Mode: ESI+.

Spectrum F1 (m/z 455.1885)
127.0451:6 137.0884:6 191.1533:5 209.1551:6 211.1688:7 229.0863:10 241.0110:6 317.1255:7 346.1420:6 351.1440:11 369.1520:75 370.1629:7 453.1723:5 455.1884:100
Ion C20H32NaO10+, likely [M+Na]+ of C20H32O10; structure open. This scan alone may not settle the call. (p = 0.76). Elutes at 189 s.
Peak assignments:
- 455.1884 = C20H32NaO10+ precursor
- 317.1255 = C14H21O8+ loss of C6H11NaO2
- 229.0863 = C14H13O3+
- 211.1688 = C13H23O2+
- 209.1551 = C13H21O2+

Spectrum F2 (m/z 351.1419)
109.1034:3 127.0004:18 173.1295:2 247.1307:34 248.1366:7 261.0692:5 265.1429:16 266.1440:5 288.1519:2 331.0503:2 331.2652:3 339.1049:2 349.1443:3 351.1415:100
Ion C16H24NaO7+, likely [M+Na]+ of C16H24O7; structure open. (p = 0.83). Elutes at 157 s.
Peak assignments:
- 351.1415 = C16H24NaO7+ precursor
- 127.0004 = C3H4NaO4+

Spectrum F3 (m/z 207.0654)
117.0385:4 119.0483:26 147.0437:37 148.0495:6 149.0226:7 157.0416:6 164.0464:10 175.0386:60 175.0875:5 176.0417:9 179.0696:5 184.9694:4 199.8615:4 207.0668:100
[M+H-H2O]+ of C11H12O5; best candidate, uncertain: Sinapic acid, COc1cc(C=CC(=O)O)cc(OC)c1O. This scan alone may not settle the call. (p = 0.61). Elutes at 167 s.
Peak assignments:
- 207.0668 = C11H11O4+ precursor
- 179.0696 = C10H11O3+ loss of CO
- 175.0386 = C10H7O3+ loss of CH4O
- 149.0226 = C8H5O3+ loss of C3H6O
- 147.0437 = C9H7O2+ loss of C2H4O2
- 119.0483 = C8H7O+ loss of C3H4O3
Possible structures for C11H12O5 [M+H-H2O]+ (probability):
- Sinapic acid, COc1cc(C=CC(=O)O)cc(OC)c1O: 0.61
- other: 0.39

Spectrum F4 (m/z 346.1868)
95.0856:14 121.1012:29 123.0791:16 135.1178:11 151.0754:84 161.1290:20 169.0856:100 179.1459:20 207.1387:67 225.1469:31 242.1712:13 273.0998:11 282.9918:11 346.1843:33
Best ion formula, uncertain: C16H28NO7+. (p = 0.80). Elutes at 158 s.
Peak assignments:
- 346.1843 = C16H28NO7+ precursor
- 225.1469 = C13H21O3+ loss of C3H7NO4
- 207.1387 = C13H19O2+ loss of C3H9NO5
- 169.0856 = C9H13O3+ loss of C7H15NO4
- 151.0754 = C9H11O2+ loss of C7H17NO5
- 135.1178 = C10H15+
- 123.0791 = C8H11O+
- 121.1012 = C9H13+
- 95.0856 = C7H11+

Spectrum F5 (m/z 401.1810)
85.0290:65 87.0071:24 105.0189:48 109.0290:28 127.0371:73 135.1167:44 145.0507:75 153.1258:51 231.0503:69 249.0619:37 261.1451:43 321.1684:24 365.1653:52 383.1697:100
Best ion formula, uncertain: C19H29O9+. (p = 0.58). Elutes at 155 s.
Peak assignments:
- 383.1697 = C19H27O8+ loss of H2O
- 321.1684 = C18H25O5+ loss of CH4O4
- 249.0619 = C9H13O8+ loss of C10H16O
- 231.0503 = C9H11O7+ loss of C10H18O2
- 153.1258 = C10H17O+
- 145.0507 = C6H9O4+
- 135.1167 = C10H15+
- 109.0290 = C6H5O2+
- 105.0189 = C3H5O4+
- 87.0071 = C3H3O3+
- 85.0290 = C4H5O2+

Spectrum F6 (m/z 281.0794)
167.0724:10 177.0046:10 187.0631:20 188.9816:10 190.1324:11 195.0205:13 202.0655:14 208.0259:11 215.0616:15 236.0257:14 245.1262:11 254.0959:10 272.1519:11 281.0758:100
Ion formula C15H14NaO4+; adduct and structure open. This ion alone may not settle the call. Elutes at 184 s.

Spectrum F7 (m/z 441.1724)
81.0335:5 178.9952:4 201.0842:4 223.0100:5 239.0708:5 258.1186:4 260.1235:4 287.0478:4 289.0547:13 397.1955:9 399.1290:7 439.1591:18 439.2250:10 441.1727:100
Best ion formula, uncertain: C19H30NaO10+. This scan alone may not settle the call. Elutes at 157 s.

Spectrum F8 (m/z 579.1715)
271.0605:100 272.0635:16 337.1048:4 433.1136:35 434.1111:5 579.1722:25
[M+H]+ of C27H30O14; a weak lead is Isorhoifolin, CC1OC(OCC2OC(Oc3cc(O)c4c(=O)cc(-c5ccc(O)cc5)oc4c3)C(O)C(O)C2O)C(O)C(O)C1O or something close to it. (p = 0.66). Elutes at 164 s.
Peak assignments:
- 579.1722 = C27H31O14+ precursor
- 433.1136 = C21H21O10+ loss of C6H10O4
- 337.1048 = C20H17O5+
- 271.0605 = C15H11O5+
Possible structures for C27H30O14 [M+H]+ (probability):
- Isorhoifolin, CC1OC(OCC2OC(Oc3cc(O)c4c(=O)cc(-c5ccc(O)cc5)oc4c3)C(O)C(O)C2O)C(O)C(O)C1O: 0.66
- other: 0.34

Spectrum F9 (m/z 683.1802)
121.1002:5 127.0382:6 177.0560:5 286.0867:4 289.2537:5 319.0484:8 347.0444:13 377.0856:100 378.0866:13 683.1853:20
Ion C30H35O18+, likely [M+H]+ of C30H34O18; structure open. (p = 0.90). Elutes at 179 s.
Peak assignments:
- 683.1853 = C30H35O18+ precursor
- 377.0856 = C18H17O9+
- 347.0444 = C9H15O14+
- 319.0484 = C8H15O13+
- 177.0560 = C10H9O3+
- 127.0382 = C6H7O3+
- 121.1002 = C9H13+

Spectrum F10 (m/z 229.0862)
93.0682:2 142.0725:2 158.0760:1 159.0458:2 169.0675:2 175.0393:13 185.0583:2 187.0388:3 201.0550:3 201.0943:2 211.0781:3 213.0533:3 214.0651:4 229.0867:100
Ion C14H13O3+, likely [M+H]+ of C14H12O3; structure open. Likely class: Coumarins and derivatives. This scan alone may not settle the call. (p = 0.80). Elutes at 158 s.
Peak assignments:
- 229.0867 = C14H13O3+ precursor
- 213.0533 = C13H9O3+ loss of CH4
- 201.0550 = C12H9O3+ loss of C2H4
- 187.0388 = C11H7O3+ loss of C3H6
- 185.0583 = C12H9O2+ loss of C2H4O
- 175.0393 = C10H7O3+ loss of C4H6
Possible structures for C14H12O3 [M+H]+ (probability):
- Seselin, CC1(C)C=Cc2c(ccc3ccc(=O)oc23)O1: 0.08
- angenomalin, C=C(C)C1Cc2c(ccc3ccc(=O)oc23)O1: 0.07
- other: 0.85

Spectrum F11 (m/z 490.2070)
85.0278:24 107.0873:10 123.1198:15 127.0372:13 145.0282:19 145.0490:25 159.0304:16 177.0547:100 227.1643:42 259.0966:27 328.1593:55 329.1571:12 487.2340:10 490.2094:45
Best ion formula, uncertain: C25H32NO9+. (p = 0.58). Elutes at 163 s.
Peak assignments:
- 490.2094 = C25H32NO9+ precursor
- 329.1571 = C16H25O7+ loss of C9H7NO2
- 259.0966 = C15H15O4+
- 227.1643 = C13H23O3+
- 177.0547 = C10H9O3+
- 145.0490 = C6H9O4+
- 145.0282 = C9H5O2+
- 85.0278 = C4H5O2+

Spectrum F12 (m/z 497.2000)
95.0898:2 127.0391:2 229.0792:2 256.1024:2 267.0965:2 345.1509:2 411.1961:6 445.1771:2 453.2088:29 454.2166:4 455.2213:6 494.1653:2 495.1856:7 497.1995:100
Best ion formula, uncertain: C22H34NaO11+. This ion alone may not settle the call. (p = 0.80). Elutes at 163 s.
Peak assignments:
- 497.1995 = C22H34NaO11+ precursor
- 453.2088 = C21H34NaO9+ loss of CO2
- 411.1961 = C19H32NaO8+ loss of C3H2O3
- 127.0391 = C6H7O3+

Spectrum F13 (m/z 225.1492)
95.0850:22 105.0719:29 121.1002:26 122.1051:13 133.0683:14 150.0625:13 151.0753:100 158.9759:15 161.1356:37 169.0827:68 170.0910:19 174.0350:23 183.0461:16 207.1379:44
Ion formula C13H21O3+; adduct and structure open. This scan alone may not settle the call. Much of the strong signal is not assigned to this ion. Elutes at 158 s.

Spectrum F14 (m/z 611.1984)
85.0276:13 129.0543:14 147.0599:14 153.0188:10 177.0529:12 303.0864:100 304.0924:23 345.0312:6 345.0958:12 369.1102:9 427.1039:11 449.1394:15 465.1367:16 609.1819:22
Likely Hesperidin, COc1ccc(C2CC(=O)c3c(O)cc(OC4OC(COC5OC(C)C(O)C(O)C5O)C(O)C(O)C4O)cc3O2)cc1O or a close isomer (C28H34O15, [M+H]+). (p = 0.86). Elutes at 161 s.
Peak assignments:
- 465.1367 = C22H25O11+ loss of C6H10O4
- 427.1039 = C15H23O14+ loss of C13H12O
- 345.0958 = C18H17O7+
- 345.0312 = C9H13O14+
- 303.0864 = C16H15O6+
- 177.0529 = C10H9O3+
- 153.0188 = C7H5O4+
- 129.0543 = C6H9O3+
- 85.0276 = C4H5O2+
Possible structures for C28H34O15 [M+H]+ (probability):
- Neohesperidin, COc1ccc(C2CC(=O)c3c(O)cc(OC4OC(CO)C(O)C(O)C4OC4OC(C)C(O)C(O)C4O)cc3O2)cc1O: 0.16
- Hesperidin, COc1ccc(C2CC(=O)c3c(O)cc(OC4OC(COC5OC(C)C(O)C(O)C5O)C(O)C(O)C4O)cc3O2)cc1O: 0.07
- COc1cc(C2CC(=O)c3c(O)cc(OC4OC(CO)C(O)C(O)C4OC4OC(C)C(O)C(O)C4O)cc3O2)ccc1O: 0.06
- COc1ccc(C=CC(=O)c2c(O)cc(OC3OC(CO)C(O)C(O)C3OC3OC(C)C(O)C(O)C3O)cc2O)cc1O: 0.05
- COc1ccc(C2CC(=O)c3c(O)cc(OC4OC(C)C(O)C(O)C4OC4OC(CO)C(O)C(O)C4O)cc3O2)cc1O: 0.03
- other: 0.63

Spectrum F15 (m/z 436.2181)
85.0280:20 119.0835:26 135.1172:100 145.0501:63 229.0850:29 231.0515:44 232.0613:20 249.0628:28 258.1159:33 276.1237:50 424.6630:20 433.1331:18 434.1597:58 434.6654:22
Best ion formula, uncertain: C19H34NO10+. (p = 0.58). Elutes at 156 s.
Peak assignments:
- 258.1159 = C8H20NO8+ loss of C11H14O2
- 232.0613 = C12H10NO4+
- 231.0515 = C9H11O7+
- 229.0850 = C14H13O3+
- 145.0501 = C6H9O4+
- 135.1172 = C10H15+
- 85.0280 = C4H5O2+

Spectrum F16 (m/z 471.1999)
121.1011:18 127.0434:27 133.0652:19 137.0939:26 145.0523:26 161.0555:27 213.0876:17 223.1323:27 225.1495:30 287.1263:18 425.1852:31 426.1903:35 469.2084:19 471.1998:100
Ion formula C26H31O8+; adduct and structure open. This scan alone may not settle the call. Much of the strong signal is not assigned to this ion. Elutes at 155 s.

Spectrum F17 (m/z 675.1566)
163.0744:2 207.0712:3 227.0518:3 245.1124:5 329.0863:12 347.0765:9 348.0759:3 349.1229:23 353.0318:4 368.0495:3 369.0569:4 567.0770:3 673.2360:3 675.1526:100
Best ion formula, uncertain: C29H32NaO17+. (p = 0.58). Elutes at 176 s.
Peak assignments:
- 675.1526 = C29H32NaO17+ precursor
- 245.1124 = C13H18NaO3+
- 227.0518 = C8H12NaO6+
- 163.0744 = C10H11O2+

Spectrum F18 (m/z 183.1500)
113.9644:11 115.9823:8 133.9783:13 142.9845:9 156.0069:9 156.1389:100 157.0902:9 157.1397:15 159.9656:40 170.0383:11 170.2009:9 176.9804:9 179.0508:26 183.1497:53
Ion formula C10H19N2O+; adduct and structure open. This scan alone may not settle the call. Elutes at 173 s.

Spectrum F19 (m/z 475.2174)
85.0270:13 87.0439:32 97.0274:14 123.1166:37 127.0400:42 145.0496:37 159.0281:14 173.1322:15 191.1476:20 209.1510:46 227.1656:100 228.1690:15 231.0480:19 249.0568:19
Ion C22H35O11+, likely [M+H]+ of C22H34O11; structure open. (p = 0.86). Elutes at 163 s.
Peak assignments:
- 231.0480 = C9H11O7+
- 227.1656 = C13H23O3+
- 173.1322 = C13H17+
- 159.0281 = C6H7O5+
- 145.0496 = C6H9O4+
- 127.0400 = C6H7O3+
- 123.1166 = C9H15+
- 97.0274 = C5H5O2+
- 87.0439 = C4H7O2+
- 85.0270 = C4H5O2+

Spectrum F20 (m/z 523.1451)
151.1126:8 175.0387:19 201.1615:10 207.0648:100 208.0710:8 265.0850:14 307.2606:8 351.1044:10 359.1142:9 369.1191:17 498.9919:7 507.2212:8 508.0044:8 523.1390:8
Best ion formula, uncertain: C24H27O13+. (p = 0.60). Elutes at 184 s.
Peak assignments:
- 523.1390 = C24H27O13+ precursor
- 369.1191 = C17H21O9+ loss of C7H6O4
- 359.1142 = C19H19O7+ loss of C5H8O6
- 351.1044 = C17H19O8+ loss of C7H8O5
- 265.0850 = C17H13O3+
- 207.0648 = C11H11O4+
- 175.0387 = C10H7O3+
- 151.1126 = C10H15O+

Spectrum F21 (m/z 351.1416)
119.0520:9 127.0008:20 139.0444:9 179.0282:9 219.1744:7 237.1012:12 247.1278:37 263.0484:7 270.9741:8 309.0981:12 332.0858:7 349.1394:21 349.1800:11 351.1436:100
Best ion formula, uncertain: C16H24NaO7+. Elutes at 189 s.

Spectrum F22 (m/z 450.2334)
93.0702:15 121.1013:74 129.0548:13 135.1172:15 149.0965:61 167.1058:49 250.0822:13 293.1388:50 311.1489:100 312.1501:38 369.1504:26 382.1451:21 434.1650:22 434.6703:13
Ion C20H36NO10+, likely [M+NH4]+ of C20H32O10; structure open. Much of the strong signal is not assigned to this ion. Elutes at 187 s.

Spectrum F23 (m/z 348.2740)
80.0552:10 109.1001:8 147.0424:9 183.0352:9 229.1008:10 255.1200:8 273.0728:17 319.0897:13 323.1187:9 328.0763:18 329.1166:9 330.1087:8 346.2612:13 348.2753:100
Best ion formula, uncertain: C18H38NO5+. The call may need more than this one scan. Elutes at 153 s.

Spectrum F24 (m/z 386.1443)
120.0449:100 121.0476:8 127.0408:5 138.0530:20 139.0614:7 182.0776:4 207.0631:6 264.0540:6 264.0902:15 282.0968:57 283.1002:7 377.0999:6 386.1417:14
Ion C17H24NO9+, likely [M+H]+ of C17H23NO9; structure open. Likely class: Benzene and substituted derivatives. (p = 0.83). Elutes at 165 s.
Peak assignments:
- 386.1417 = C17H24NO9+ precursor
- 282.0968 = C13H16NO6+ loss of C4H8O3
- 207.0631 = C11H11O4+ loss of C6H13NO5
- 139.0614 = C4H11O5+
- 120.0449 = C7H6NO+

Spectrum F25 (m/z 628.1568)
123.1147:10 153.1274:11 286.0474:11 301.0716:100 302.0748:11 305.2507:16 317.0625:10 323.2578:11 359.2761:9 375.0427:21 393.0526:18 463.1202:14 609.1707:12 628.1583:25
No formula scored well. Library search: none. Elutes at 171 s.

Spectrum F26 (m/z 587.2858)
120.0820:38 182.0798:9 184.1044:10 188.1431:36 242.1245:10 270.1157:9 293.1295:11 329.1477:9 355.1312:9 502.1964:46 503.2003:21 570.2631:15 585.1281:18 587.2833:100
Ion C33H39N4O6+, likely [M+H]+ of C33H38N4O6; structure open. This scan alone may not settle the call. (p = 0.72). Elutes at 178 s.
Peak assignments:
- 587.2833 = C33H39N4O6+ precursor
- 570.2631 = C33H36N3O6+ loss of NH3
- 502.1964 = C28H28N3O6+ loss of C5H11N
- 188.1431 = C13H18N+
- 120.0820 = C8H10N+

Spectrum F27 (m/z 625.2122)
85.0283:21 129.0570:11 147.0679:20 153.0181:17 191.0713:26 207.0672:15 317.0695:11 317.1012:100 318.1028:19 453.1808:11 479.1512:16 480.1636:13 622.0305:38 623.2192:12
Likely Methyl hesperidin, COc1ccc(C2CC(=O)c3c(O)cc(OC4OC(COC5OC(C)C(O)C(O)C5O)C(O)C(O)C4O)cc3O2)cc1OC or a close isomer (C29H36O15, [M+H]+). (p = 0.81). Elutes at 190 s.
Peak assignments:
- 479.1512 = C23H27O11+ loss of C6H10O4
- 317.1012 = C17H17O6+
- 317.0695 = C9H17O12+
- 191.0713 = C11H11O3+
- 153.0181 = C7H5O4+
- 85.0283 = C4H5O2+
Possible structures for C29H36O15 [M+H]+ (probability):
- Methyl hesperidin, COc1ccc(C2CC(=O)c3c(O)cc(OC4OC(COC5OC(C)C(O)C(O)C5O)C(O)C(O)C4O)cc3O2)cc1OC: 0.10
- COc1ccc(C2CC(=O)c3c(O)cc(OC4OC(CO)C(O)C(O)C4OC4OC(C)C(O)C(O)C4O)cc3O2)cc1OC (in silico): 0.04
- Hesperidin methylchalcone, COc1ccc(C=CC(=O)c2c(O)cc(OC3OC(COC4OC(C)C(O)C(O)C4O)C(O)C(O)C3O)cc2OC)cc1O: 0.04
- other: 0.82

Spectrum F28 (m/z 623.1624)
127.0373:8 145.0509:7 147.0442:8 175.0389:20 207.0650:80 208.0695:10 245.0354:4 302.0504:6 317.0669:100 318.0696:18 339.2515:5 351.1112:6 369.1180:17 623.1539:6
[M+H]+ of C28H30O16; a weak lead is COc1cc(-c2oc3cc(O)cc(O)c3c(=O)c2OC2OC(COC(=O)CC(C)(O)CC(=O)O)C(O)C(O)C2O)ccc1O or something close to it. (p = 0.52). Elutes at 180 s.
Peak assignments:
- 623.1539 = C28H31O16+ precursor
- 369.1180 = C17H21O9+
- 317.0669 = C16H13O7+
- 207.0650 = C11H11O4+
- 175.0389 = C10H7O3+
- 147.0442 = C9H7O2+
- 145.0509 = C6H9O4+
Possible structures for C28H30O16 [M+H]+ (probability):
- COc1cc(-c2oc3cc(O)cc(O)c3c(=O)c2OC2OC(COC(=O)CC(C)(O)CC(=O)O)C(O)C(O)C2O)ccc1O: 0.23
- other: 0.77

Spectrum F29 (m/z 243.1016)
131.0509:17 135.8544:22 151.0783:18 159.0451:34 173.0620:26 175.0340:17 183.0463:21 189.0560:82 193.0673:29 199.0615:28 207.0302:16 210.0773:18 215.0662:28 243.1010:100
Best ion formula, uncertain: C15H15O3+. Much of the strong signal is not assigned to this ion. Elutes at 157 s.

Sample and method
Sample origin: Citrus sinensis
Acquired on: maXis 4G
Preparation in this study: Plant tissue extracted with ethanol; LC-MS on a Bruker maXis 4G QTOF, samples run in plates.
Genotype: rootstock: Sour Orange
Hlb disease rating: 2
Strain: Parson Brown
Health: Survivor
Material: Leaf
Project: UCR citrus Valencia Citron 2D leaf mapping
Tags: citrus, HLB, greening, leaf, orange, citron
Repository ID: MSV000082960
